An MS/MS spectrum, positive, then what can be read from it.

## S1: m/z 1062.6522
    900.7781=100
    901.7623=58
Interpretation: Tentative composition C52H97NNaO19+. A better scan would help confirm this. RT 49.4 min.

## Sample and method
Organism: Homo sapiens
Acquired on: LTQ Orbitrap Velos
Preparation in this study: MPLEx chloroform/methanol extraction; lipid (organic) phase analysed by LC-MS/MS on LTQ Orbitrap Velos, positive mode, HSS T3 column.
Method: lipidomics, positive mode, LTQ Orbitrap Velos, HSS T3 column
Material: primary human airway epithelial cells
Time: 0 h
Extract: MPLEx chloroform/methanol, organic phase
Treatment: icMERS-CoV infection
Data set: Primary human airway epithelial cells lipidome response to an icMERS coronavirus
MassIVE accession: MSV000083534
